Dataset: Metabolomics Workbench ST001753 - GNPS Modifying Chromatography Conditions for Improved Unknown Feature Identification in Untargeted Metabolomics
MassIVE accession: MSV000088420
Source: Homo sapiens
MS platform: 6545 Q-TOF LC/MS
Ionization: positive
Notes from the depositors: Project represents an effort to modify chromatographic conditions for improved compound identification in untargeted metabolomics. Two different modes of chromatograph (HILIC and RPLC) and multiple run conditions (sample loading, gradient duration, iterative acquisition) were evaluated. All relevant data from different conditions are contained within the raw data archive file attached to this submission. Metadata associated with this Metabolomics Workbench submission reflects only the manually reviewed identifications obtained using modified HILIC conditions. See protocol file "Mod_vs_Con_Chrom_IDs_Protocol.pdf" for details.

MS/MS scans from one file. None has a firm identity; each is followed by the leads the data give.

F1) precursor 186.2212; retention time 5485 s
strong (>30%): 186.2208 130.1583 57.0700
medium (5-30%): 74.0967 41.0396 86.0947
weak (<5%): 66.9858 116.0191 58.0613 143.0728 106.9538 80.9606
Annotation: Best ion formula, uncertain: C12H28N+. This spectrum alone may not be enough to confirm it. Estimated probability 0.84.
Peak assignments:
  186.2208: C12H28N+ precursor
  130.1583: C8H20N+
  74.0967: C4H12N+
  57.0700: C4H9+

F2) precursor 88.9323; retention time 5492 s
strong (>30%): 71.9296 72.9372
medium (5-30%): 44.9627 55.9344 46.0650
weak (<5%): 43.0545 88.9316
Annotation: Reads as inorganic or metal-containing ion. Estimated probability 0.80.

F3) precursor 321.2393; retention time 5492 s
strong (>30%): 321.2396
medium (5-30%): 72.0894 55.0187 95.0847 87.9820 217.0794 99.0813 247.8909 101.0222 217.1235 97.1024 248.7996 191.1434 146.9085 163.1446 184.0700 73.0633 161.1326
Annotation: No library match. No formula scored well. By mass alone: 101.0222 C4H5O3+, 95.0847 C7H11+.
